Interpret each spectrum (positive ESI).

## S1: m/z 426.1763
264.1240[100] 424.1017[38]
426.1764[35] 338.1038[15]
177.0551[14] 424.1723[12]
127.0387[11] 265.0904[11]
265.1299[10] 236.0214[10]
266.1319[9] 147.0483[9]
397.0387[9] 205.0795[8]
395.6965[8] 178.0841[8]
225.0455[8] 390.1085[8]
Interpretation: Ion C20H28NO9+, likely [M+H]+ of C20H27NO9; structure open. This scan alone may not settle the call. Elutes at 91 s.

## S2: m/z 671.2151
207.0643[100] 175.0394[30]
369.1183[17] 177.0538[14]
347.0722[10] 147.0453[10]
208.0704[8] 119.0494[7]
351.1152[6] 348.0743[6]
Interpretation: Best ion formula, uncertain: C30H39O17+. This scan alone may not settle the call. Elutes at 136 s.

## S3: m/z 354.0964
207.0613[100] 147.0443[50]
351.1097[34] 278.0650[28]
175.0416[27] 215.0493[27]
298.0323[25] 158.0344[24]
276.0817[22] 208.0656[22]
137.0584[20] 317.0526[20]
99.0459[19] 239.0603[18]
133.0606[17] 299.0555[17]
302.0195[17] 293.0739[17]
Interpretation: Losses from the precursor: C4H8 to 298.0323. Elutes at 186 s.

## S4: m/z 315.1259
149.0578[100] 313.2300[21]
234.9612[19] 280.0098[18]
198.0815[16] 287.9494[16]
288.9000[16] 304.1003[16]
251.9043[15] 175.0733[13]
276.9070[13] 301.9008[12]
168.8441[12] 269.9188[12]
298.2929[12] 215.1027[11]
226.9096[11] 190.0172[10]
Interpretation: Best ion formula, uncertain: C18H19O5+. This scan alone may not settle the call. Some main peaks are unassigned, so the spectrum may be mixed. Elutes at 431 s.

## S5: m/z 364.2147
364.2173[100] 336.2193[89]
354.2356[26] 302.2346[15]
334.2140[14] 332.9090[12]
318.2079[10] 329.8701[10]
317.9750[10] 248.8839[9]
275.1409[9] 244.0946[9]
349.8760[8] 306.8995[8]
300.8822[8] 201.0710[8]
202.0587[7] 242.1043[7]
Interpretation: Tentative formulas, best first: C20H30NO5+ 0.11; C17H34NO5S+ 0.10. Losses from the precursor: CO to 336.2193, CH2O2 to 318.2079. Elutes at 520 s.

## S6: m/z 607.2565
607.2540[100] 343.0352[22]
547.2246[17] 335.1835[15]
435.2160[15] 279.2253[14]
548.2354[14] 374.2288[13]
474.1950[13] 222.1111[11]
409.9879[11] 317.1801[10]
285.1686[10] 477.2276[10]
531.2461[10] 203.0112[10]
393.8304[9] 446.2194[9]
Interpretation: Best ion formula, uncertain: C35H35N4O6+. This scan alone may not settle the call. Elutes at 538 s.

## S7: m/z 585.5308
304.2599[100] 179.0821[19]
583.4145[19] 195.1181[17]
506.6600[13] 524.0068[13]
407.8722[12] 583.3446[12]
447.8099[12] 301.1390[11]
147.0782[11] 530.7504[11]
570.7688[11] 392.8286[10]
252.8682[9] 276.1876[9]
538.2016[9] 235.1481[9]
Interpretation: Ion formula C36H70N2NaO2+; adduct and structure open. This ion alone may not settle the call. Elutes at 567 s.

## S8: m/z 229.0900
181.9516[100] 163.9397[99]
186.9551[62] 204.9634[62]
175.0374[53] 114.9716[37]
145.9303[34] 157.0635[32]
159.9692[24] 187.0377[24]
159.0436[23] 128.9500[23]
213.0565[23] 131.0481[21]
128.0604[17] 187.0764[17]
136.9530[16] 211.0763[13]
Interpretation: No confident match or formula. Elutes at 898 s.

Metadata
Organism: Citrus sinensis
Mass spectrometer: maXis 4G
Preparation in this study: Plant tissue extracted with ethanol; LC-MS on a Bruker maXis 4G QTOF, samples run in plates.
Strain: Parson Brown
Health: Sick
Hlb disease rating: 3
Material: Budwood
Genotype: rootstock: Sour Orange
Dataset: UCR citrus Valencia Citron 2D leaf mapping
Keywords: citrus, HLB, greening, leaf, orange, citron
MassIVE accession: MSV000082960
